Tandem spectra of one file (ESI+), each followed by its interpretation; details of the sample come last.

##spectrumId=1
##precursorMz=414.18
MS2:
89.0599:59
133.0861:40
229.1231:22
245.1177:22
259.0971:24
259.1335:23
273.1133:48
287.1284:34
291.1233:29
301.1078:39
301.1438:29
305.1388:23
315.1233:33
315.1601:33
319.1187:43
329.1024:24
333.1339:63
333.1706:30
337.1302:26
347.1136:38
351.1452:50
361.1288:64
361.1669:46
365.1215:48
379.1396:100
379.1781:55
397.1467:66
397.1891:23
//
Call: Reads as metal adduct ion. Observed at 5.2 min.

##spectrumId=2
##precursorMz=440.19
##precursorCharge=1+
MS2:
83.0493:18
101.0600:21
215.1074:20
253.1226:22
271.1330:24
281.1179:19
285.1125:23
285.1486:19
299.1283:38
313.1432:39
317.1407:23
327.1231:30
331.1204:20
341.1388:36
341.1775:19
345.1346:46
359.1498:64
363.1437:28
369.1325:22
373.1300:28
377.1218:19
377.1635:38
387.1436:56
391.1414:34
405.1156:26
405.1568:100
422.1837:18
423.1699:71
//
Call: Low-mass fragments fit 101.0600 C5H9O2+, 83.0493 C5H7O+. No formula scored well. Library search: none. Observed at 5.2 min.

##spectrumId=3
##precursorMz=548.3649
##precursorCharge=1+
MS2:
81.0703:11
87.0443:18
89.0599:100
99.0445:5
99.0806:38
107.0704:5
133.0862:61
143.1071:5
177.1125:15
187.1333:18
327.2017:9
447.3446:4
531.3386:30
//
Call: Low-mass fragments fit 143.1071 C8H15O2+, 133.0862 C6H13O3+, 99.0806 C6H11O+, 99.0445 C5H7O2+, 89.0599 C4H9O2+, 87.0443 C4H7O2+, 81.0703 C6H9+. No formula scored well. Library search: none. Observed at 5.2 min.

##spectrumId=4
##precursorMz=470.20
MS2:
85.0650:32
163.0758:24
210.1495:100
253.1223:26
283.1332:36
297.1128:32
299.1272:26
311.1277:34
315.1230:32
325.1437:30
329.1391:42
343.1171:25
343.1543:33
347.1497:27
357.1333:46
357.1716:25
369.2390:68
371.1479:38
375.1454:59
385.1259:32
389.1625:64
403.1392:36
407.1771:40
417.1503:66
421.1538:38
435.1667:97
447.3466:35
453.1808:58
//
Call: Low-mass fragments fit 85.0650 C5H9O+. No formula scored well. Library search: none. Observed at 5.5 min.

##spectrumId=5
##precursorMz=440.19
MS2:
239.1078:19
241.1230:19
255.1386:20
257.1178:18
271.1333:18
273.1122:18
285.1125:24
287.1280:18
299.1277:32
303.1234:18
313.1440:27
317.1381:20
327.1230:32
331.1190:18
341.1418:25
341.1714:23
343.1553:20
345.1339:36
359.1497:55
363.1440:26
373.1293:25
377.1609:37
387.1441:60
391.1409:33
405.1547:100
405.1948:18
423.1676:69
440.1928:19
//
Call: No formula scored well. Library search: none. Observed at 5.3 min.

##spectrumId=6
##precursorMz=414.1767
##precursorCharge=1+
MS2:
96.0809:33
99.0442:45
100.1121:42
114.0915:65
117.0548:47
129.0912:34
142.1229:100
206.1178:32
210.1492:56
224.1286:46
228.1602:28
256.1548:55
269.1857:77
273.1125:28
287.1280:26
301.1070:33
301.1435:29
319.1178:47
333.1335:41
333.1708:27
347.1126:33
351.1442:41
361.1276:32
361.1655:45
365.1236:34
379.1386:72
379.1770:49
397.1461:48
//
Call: Low-mass fragments fit 142.1229 C8H16NO+, 129.0912 C7H13O2+, 117.0548 C5H9O3+, 114.0915 C6H12NO+, 100.1121 C6H14N+, 99.0442 C5H7O2+, 96.0809 C6H10N+. No formula scored well. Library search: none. Observed at 5.4 min.

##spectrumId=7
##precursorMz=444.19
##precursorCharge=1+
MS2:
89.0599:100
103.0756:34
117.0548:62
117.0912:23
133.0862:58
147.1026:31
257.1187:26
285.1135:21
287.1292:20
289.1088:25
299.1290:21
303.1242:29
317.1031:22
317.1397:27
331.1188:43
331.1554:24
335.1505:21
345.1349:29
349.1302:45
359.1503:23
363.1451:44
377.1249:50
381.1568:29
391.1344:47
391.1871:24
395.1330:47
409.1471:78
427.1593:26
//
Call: Low-mass fragments fit 133.0862 C6H13O3+, 117.0912 C6H13O2+, 117.0548 C5H9O3+, 103.0756 C5H11O2+, 89.0599 C4H9O2+. No formula scored well. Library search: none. Observed at 5.4 min.

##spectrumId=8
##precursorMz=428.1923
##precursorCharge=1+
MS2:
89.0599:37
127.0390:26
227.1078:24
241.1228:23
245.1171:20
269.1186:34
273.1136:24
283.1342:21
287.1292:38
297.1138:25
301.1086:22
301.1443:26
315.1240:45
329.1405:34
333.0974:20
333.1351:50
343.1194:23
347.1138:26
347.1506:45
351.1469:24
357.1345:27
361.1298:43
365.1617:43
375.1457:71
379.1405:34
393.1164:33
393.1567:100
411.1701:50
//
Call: Low-mass fragments fit 127.0390 C6H7O3+, 89.0599 C4H9O2+. No formula scored well. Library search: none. Observed at 5.2 min.

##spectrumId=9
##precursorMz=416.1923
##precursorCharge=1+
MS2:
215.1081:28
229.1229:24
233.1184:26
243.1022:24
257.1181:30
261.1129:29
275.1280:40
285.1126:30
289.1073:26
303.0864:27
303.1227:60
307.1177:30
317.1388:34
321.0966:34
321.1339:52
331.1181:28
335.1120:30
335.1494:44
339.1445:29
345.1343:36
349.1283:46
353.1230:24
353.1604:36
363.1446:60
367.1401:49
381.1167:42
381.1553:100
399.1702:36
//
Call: No formula scored well. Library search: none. Observed at 5.3 min.

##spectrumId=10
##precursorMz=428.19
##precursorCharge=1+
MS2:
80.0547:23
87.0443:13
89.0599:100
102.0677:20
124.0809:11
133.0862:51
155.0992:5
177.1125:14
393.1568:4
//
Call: Low-mass fragments fit 133.0862 C6H13O3+, 89.0599 C4H9O2+, 87.0443 C4H7O2+. No formula scored well. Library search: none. Observed at 5.3 min.

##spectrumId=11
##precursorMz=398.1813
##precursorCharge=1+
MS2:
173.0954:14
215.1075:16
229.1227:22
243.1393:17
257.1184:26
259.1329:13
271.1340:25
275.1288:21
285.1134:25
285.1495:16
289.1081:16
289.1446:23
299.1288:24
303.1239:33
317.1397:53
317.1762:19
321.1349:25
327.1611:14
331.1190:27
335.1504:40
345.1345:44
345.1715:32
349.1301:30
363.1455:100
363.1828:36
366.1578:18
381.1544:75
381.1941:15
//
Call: No formula scored well. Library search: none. Observed at 5.5 min.

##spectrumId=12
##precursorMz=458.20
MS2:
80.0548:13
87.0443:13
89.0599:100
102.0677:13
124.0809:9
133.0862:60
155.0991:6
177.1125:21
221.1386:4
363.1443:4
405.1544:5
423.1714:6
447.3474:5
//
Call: Low-mass fragments fit 133.0862 C6H13O3+, 89.0599 C4H9O2+, 87.0443 C4H7O2+. No formula scored well. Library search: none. Observed at 5.4 min.

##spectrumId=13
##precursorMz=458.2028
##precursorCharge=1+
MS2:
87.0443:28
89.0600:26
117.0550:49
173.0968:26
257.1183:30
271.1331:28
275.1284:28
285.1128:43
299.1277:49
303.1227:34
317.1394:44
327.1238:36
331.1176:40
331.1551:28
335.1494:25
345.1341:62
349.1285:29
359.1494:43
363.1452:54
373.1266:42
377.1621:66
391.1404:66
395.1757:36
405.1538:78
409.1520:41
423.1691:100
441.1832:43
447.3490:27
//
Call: Low-mass fragments fit 117.0550 C5H9O3+, 89.0600 C4H9O2+, 87.0443 C4H7O2+. No formula scored well. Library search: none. Observed at 5.5 min.

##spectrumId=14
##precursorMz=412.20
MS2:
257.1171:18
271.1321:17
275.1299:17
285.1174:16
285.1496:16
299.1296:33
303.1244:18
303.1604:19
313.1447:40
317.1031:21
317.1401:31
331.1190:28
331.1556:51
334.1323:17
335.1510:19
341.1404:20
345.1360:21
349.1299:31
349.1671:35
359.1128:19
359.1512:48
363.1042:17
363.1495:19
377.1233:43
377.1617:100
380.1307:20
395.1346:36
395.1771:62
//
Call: No formula scored well. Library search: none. Observed at 5.2 min.

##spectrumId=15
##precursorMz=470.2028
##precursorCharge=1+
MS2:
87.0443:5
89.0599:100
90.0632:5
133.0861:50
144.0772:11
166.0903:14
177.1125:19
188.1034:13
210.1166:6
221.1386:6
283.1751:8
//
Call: Low-mass fragments fit 144.0772 C5H10N3O2+, 133.0861 C6H13O3+, 89.0599 C4H9O2+, 87.0443 C4H7O2+. No formula scored well. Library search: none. Observed at 5.4 min.

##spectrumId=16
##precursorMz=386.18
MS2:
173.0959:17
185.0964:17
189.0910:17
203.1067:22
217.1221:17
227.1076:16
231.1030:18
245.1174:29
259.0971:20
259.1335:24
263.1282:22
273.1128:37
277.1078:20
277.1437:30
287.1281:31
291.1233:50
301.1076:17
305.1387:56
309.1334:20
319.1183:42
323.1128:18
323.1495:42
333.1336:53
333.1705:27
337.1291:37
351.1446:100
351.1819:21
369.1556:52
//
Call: Low-mass fragments fit 173.0959 C12H13O+. No formula scored well. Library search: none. Observed at 5.3 min.

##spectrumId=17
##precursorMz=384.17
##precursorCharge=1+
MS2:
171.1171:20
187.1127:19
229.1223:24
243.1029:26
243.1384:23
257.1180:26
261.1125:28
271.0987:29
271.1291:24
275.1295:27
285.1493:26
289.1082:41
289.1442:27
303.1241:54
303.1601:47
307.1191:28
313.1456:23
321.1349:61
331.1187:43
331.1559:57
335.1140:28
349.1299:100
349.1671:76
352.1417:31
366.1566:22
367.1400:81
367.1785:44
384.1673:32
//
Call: Reads as metal adduct ion. Observed at 5.2 min.

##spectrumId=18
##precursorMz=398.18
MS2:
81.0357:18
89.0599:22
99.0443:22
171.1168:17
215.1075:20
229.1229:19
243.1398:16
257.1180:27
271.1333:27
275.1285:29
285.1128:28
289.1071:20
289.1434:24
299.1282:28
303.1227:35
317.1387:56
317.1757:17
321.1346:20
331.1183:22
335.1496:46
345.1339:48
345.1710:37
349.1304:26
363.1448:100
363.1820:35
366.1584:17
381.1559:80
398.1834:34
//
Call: Low-mass fragments fit 171.1168 C13H15+, 99.0443 C5H7O2+, 89.0599 C4H9O2+. No formula scored well. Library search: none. Observed at 5.3 min.

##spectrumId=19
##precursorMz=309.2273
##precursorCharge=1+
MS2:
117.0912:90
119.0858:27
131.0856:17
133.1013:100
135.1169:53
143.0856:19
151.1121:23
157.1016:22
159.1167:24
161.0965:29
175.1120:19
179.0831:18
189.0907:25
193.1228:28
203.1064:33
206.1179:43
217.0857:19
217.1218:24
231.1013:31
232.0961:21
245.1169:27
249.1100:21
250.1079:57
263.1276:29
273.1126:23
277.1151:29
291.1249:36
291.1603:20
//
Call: Low-mass fragments fit 117.0912 C6H13O2+. No formula scored well. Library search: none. Observed at 5.5 min.

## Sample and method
Source given for the study: environmental samples
Instrument: Q Exactive
Sample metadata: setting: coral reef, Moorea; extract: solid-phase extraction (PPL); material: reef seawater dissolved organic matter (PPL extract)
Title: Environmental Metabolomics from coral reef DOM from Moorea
